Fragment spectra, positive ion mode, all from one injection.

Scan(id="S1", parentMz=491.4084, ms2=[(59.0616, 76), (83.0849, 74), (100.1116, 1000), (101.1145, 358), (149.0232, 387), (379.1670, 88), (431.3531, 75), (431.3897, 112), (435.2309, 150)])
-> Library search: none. No formula scored well. Small ions: 100.1116 C6H14N+, 83.0849 C6H11+. It comes off at 5.1 min.

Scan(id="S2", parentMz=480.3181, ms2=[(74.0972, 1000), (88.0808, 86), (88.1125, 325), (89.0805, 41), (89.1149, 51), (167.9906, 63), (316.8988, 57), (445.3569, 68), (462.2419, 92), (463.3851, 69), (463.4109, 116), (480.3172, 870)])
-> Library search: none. No formula scored well. Small ions: 88.1125 C5H14N+, 74.0972 C4H12N+. It comes off at 4.0 min.

Scan(id="S3", parentMz=860.5187, ms2=[(184.0720, 37), (677.4615, 72), (801.4462, 212, "C43H71KO9P+"), (801.5085, 9), (842.5777, 13), (860.5197, 1000, "C46H80KNO9P+ precursor")])
-> Likely the lipid PC 38:6;O (C46H80NO9P, [M+K]+). This ion alone may not settle the call. It comes off at 4.5 min.

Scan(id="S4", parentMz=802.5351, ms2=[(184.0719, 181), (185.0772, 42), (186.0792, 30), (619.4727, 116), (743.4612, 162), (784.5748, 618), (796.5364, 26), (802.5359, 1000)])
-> Best ion formula, uncertain: C44H78NNaO8P+. This ion alone may not settle the call. It comes off at 4.5 min.

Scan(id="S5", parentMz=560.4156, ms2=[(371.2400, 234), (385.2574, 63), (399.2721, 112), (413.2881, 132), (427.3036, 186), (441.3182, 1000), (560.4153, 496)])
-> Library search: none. Ranked ion formulas (unconfirmed): C30H58NO8+ 0.44. It comes off at 4.4 min.

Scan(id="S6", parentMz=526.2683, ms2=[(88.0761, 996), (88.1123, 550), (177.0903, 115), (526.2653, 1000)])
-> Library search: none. No formula scored well. Small ions: 88.1123 C5H14N+, 88.0761 C4H10NO+. It comes off at 4.3 min.

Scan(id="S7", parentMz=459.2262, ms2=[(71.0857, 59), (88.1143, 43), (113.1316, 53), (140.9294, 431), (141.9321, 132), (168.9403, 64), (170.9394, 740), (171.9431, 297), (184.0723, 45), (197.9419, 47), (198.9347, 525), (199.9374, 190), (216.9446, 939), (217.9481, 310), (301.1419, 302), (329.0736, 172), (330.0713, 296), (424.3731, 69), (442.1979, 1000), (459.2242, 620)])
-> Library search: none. No formula scored well. Mass differences fit NH3 to 442.1979. Small ions: 113.1316 C8H17+, 71.0857 C5H11+. It comes off at 4.4 min.

Scan(id="S8", parentMz=794.5276, ms2=[(184.0727, 9), (611.4630, 158), (735.4550, 199, "C39H69NaO9P+"), (776.5435, 12), (794.5295, 1000, "C42H78NNaO9P+ precursor")])
-> Likely the lipid PC 34:3;O (C42H78NO9P, [M+Na]+). It comes off at 4.2 min.

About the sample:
Source: Ovis aries
Study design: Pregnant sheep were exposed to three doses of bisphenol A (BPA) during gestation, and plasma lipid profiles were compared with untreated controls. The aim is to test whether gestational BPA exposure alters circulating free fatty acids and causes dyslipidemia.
Sample: treatment: gestational BPA; material: plasma; dose: medium
Data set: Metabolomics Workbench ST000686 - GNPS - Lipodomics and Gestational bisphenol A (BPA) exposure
